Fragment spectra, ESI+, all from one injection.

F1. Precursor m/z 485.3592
114.090 (2), 120.088 (2), 144.053 (2), 144.077 (4), 145.082 (2), 165.093 (2), 175.146 (2, C13H19+), 176.992 (2), 185.135 (3), 187.073 (2), 188.068 (4), 227.111 (2), 299.227 (2), 320.276 (2), 321.277 (38, C21H37O2+), 322.277 (8), 323.277 (2), 325.201 (2), 380.249 (2), 483.345 (5), 485.358 (100, C31H49O4+ precursor)
Annotation?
Ion formula probably C31H49O4+. This scan alone may not settle the call. Confidence 0.84. RT = 7.3 min

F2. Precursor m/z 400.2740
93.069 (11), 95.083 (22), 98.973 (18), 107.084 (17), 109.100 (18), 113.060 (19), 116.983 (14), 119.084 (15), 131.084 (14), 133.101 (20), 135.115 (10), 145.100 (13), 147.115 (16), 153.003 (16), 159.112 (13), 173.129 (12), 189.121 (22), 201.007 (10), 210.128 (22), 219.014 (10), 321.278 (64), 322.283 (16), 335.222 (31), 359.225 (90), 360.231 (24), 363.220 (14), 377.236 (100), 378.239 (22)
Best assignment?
Fragments with one fitting formula: 159.112 C7H15N2O2+, 145.100 C11H13+, 133.101 C10H13+, 131.084 C10H11+, 113.060 C6H9O2+, 109.100 C8H13+, 93.069 C7H9+. RT = 9.4 min

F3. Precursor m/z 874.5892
126.020 (3), 149.136 (3), 161.131 (2), 179.146 (2), 197.086 (3), 201.163 (6, C15H21+), 203.150 (2), 211.136 (2), 215.179 (6, C16H23+), 248.093 (3), 257.196 (2), 262.118 (2), 302.135 (4), 314.140 (2), 335.189 (4, C16H31O5S+), 336.199 (2), 339.269 (12, C21H39OS+), 340.273 (6), 357.278 (7, C24H37O2+), 358.281 (5), 464.283 (100), 465.285 (34), 466.293 (6, C29H40NO4+), 519.249 (2), 519.294 (3), 820.555 (6, C50H78NO6S+ loss of 3 H2O), 821.543 (3), 856.568 (2)
Which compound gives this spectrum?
[M+H]+ of C50H83NO9S; a weak lead is CC(CCC(=O)OC1CCC2(C)C(C1)CC(O)C1C2CCC2(C)C(C(C)CCC(=O)NCCS(=O)(=O)O)CCC12)C1CCC2C3C(O)CC4CC(O)CCC4(C)C3CCC12C or something close to it. Likely class: Steroids and steroid derivatives. Confidence 0.52. RT = 8.3 min.
Structure candidates for C50H83NO9S [M+H]+, most likely first: CC(CCC(=O)OC1CCC2(C)C(CCC3C2CC(O)C2(C)C(C(C)CCC(=O)NCCS(=O)(=O)O)CCC32)C1)C1CCC2C3C(O)CC4CC(O)CCC4(C)C3CCC12C, p=21%; CC(CCC(=O)OC1CCC2(C)C(C1)CC(O)C1C2CCC2(C)C(C(C)CCC(=O)NCCS(=O)(=O)O)CCC12)C1CCC2C3C(O)CC4CC(O)CCC4(C)C3CCC12C, p=15%; CC(CCC(=O)OC1CCC2(C)C(CCC3C2CC(O)C2(C)C(C(C)CCC(=O)NCCS(=O)(=O)O)CCC32)C1)C1CCC2C3CCC4CC(O)CCC4(C)C3CC(O)C12C (in silico), p=4%; CC(CCC(=O)OC1CC2CC(O)CCC2(C)C2CCC3(C)C(C(C)CCC(=O)NCCS(=O)(=O)O)CCC3C12)C1CCC2C3C(O)CC4CC(O)CCC4(C)C3CCC12C, p=3%; none of these, p=57%

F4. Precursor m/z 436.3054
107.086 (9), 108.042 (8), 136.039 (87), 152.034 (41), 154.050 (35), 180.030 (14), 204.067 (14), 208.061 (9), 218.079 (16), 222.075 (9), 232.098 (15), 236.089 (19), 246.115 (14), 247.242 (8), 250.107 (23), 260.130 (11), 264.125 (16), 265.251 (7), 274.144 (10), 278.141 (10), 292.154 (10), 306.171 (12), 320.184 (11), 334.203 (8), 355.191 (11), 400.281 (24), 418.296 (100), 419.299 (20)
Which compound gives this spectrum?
Unassigned. RT = 7.0 min

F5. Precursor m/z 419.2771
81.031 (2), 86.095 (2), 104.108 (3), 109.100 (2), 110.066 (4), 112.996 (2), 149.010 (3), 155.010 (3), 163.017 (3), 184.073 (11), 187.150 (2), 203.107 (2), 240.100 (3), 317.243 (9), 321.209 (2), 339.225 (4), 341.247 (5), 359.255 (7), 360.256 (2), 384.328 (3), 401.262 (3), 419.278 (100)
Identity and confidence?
Neutral losses: C2H4O2 to 359.255. Fragments with one fitting formula: 86.095 C5H12N+. RT = 6.0 min

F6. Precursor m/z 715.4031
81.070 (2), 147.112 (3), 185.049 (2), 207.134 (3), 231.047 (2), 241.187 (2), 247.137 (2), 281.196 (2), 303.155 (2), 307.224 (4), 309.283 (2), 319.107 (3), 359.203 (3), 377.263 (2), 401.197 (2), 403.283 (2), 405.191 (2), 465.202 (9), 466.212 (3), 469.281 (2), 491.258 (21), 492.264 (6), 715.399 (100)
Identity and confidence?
Fragments with one fitting formula: 147.112 C6H15N2O2+, 81.070 C6H9+. RT = 7.8 min

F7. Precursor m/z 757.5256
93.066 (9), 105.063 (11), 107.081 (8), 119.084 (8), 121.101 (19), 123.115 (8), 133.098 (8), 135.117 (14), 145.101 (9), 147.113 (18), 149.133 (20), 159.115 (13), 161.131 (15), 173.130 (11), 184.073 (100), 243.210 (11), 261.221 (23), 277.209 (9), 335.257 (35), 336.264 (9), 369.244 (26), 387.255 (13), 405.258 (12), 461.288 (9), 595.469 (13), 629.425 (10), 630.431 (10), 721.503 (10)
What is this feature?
Neutral losses: C6H10O5 to 595.469. Fragments with one fitting formula: 161.131 C12H17+, 149.133 C11H17+, 147.113 C6H15N2O2+, 145.101 C11H13+, 135.117 C10H15+, 121.101 C9H13+, 107.081 C3H11N2O2+. RT = 11.6 min

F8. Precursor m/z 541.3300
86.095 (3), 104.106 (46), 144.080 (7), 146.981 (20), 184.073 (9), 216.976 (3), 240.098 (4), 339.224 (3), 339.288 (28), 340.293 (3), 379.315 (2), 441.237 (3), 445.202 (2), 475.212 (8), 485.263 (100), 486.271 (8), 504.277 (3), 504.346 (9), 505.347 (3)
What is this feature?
Fragments with one fitting formula: 144.080 C10H10N+, 104.106 C5H14NO+. Commonly read as 104.106 (choline), though other structures fit. RT = 6.0 min

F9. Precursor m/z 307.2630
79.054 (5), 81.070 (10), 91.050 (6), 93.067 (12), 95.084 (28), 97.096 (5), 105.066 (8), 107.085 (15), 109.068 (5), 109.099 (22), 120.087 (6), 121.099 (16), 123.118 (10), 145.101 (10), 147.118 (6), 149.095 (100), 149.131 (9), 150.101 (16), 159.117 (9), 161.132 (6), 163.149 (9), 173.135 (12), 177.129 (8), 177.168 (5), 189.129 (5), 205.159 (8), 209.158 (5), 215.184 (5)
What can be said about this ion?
Fragments with one fitting formula: 161.132 C12H17+, 107.085 C8H11+, 81.070 C6H9+. Ranked ion formulas (unconfirmed): C20H35O2+ 0.43. RT = 6.6 min

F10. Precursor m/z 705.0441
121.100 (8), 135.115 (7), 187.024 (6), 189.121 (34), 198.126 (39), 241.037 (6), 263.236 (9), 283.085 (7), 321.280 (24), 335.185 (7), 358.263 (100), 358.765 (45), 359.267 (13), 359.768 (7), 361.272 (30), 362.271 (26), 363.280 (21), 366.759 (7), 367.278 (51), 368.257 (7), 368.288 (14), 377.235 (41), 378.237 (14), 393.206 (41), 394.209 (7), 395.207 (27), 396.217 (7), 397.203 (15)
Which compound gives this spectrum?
Fragments with one fitting formula: 135.115 C10H15+, 121.100 C9H13+. RT = 7.9 min

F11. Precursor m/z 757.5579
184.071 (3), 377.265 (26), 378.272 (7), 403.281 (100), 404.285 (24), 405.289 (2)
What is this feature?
Ranked ion formulas (unconfirmed): C41H77N2O10+ 0.13. RT = 9.4 min

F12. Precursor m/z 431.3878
121.101 (3), 149.095 (100, C10H13O+), 150.100 (12), 174.103 (4), 175.110 (6, C12H15O+), 189.127 (39, C13H17O+), 190.135 (3), 203.141 (5, C14H19O+), 339.227 (3), 384.298 (2), 413.370 (4)
What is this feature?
[M+H]+ of C29H50O2; a weak lead is alpha-Tocopherol, Cc1c(C)c2c(c(C)c1O)CCC(C)(CCCC(C)CCCC(C)CCCC(C)C)O2 or something close to it. Likely class: Prenol lipids. Confidence 0.58. RT = 9.0 min.
Structure candidates for C29H50O2 [M+H]+, most likely first: alpha-Tocopherol, Cc1c(C)c2c(c(C)c1O)CCC(C)(CCCC(C)CCCC(C)CCCC(C)C)O2, p=6%; Cc1cc(C)c2c(c1C)OC(C)(CCCC(C)CCCC(C)CCCC(C)C)C(O)C2, p=6%; Cc1cc(C)c2c(c1C)OC(C)(CCCC(C)CCCC(C)CCCC(C)CO)CC2 (in silico), p=6%; Cc1c(C)c2c(c(C)c1O)CC(C)(CCCC(C)CCCC(C)CCCC(C)C)OC2, p=4%; none of these, p=78%

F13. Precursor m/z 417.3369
107.086 (3), 111.116 (3), 121.098 (3), 123.078 (5), 145.099 (3), 147.117 (4, C11H15+), 151.075 (100, C9H11O2+), 152.079 (9), 161.132 (17, C12H17+), 162.138 (3), 173.132 (2), 177.089 (5), 191.106 (15, C12H15O2+), 192.108 (7), 205.124 (4), 213.162 (2), 215.188 (2), 255.211 (23), 256.217 (4), 273.222 (17), 274.225 (3)
Identity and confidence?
Ion formula probably C27H45O3+. The call may need more than this one scan. Confidence 0.53. RT = 10.6 min

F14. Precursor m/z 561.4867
95.084 (40, C7H11+), 97.100 (24, C7H13+), 107.085 (19, C8H11+), 109.100 (45), 111.117 (26, C8H15+), 119.083 (29), 121.100 (34, C9H13+), 123.116 (37, C9H15+), 133.101 (50, C10H13+), 135.116 (40, C10H15+), 137.095 (21, C9H13O+), 147.116 (49, C11H15+), 149.132 (32, C11H17+), 151.111 (27, C10H15O+), 151.148 (22, C11H19+), 161.132 (53, C12H17+), 163.146 (35, C12H19+), 165.127 (34, C11H17O+), 175.148 (44, C13H19+), 179.142 (24, C12H19O+), 189.162 (37, C14H21+), 193.158 (23, C13H21O+), 219.211 (21), 221.228 (18), 245.227 (100), 263.238 (78), 307.264 (18), 561.489 (43, C36H65O4+ precursor)
Best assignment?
Composition C36H65O4+; not identified further. Likely class: Fatty Acyls. Confidence 1.00. RT = 9.2 min

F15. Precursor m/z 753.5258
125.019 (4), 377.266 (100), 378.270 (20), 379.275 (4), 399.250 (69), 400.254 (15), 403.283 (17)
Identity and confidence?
The ion at 377.266 would be the monomer if this is a proton-bound dimer. Ranked ion formulas (unconfirmed): C41H73N2O10+ 0.31. RT = 9.5 min

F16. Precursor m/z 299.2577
79.053 (19), 81.068 (33), 91.053 (19, C7H7+), 93.070 (14, C7H9+), 95.083 (86), 97.100 (24, C7H13+), 105.069 (27, C8H9+), 107.084 (46), 109.100 (100, C8H13+), 119.084 (33), 121.101 (13, C9H13+), 123.116 (76, C9H15+), 133.100 (45, C10H13+), 135.115 (15), 137.098 (15), 137.132 (11, C10H17+), 141.126 (58, C9H17O+), 147.115 (28, C11H15+), 151.144 (9), 161.130 (24), 169.158 (23, C11H21O+), 175.147 (10), 181.160 (10), 183.173 (17, C12H23O+), 235.240 (19, C17H31+ loss of CH2O2 + H2O), 245.227 (11), 253.254 (17), 263.236 (11, C18H31O+ loss of 2 H2O)
What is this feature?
Ion formula probably C18H35O3+. Another ion of the same compound would help confirm this. Confidence 0.80. RT = 7.5 min

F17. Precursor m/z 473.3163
95.085 (5, C7H11+), 147.114 (6), 249.068 (36), 251.051 (10), 251.078 (7), 277.288 (4, C20H37+), 305.130 (56, C17H22O3P+), 306.135 (7), 307.110 (8), 361.192 (100, C21H30O3P+), 362.196 (19), 363.176 (7), 417.267 (13), 418.255 (5)
What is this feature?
C29H46O3P+; most likely C29H45O3P as [M+H]+. No structure assigned. Likely class: Benzene and substituted derivatives. Confidence 0.89. RT = 12.0 min.
Structure candidates for C29H45O3P [M+H]+, most likely first: bis(2,4-ditert-butylphenyl) methyl phosphite, COP(Oc1ccc(C(C)(C)C)cc1C(C)(C)C)Oc1ccc(C(C)(C)C)cc1C(C)(C)C, p=29%; CC(C)(C)c1ccc(OP(C)(=O)Oc2ccc(C(C)(C)C)cc2C(C)(C)C)c(C(C)(C)C)c1, p=9%; Cc1cc(C(C)(C)C)c(OP(O)Oc2ccc(C(C)(C)C)cc2C(C)(C)C)c(C(C)(C)C)c1, p=4%; none of these, p=58%

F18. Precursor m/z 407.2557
113.000 (100, CH6O4P+), 149.097 (10), 169.027 (60), 197.996 (5), 339.205 (8, C19H32O3P+ loss of CH8O3)
Annotation?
C20H40O6P+; most likely C20H39O6P as [M+H]+. No structure assigned. This scan alone may not settle the call. Confidence 0.76. RT = 6.7 min.
Structure candidates, most likely first: CCCCCCCCCCCCCCCC(=O)OCC1COP(=O)(OC)O1 as [M+H]+ (in silico), p=11%; CCCCCCCCCCCCCCCC(=O)OCC(O)COP(=O)(O)OC as [M+H-H2O]+, p=6%; none of these, p=83%

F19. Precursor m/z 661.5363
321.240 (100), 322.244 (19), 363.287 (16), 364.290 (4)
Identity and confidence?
Ranked ion formulas (unconfirmed): C36H73N2O8+ 0.37. RT = 7.5 min

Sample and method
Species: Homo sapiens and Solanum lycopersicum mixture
Acquired on: maXis
Preparation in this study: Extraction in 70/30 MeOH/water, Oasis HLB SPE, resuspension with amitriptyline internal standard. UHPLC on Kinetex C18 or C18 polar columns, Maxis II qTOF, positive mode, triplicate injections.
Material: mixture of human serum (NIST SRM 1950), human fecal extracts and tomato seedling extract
Extract: 70/30 methanol/water, SPE Oasis HLB
Serum percent: 40
Study: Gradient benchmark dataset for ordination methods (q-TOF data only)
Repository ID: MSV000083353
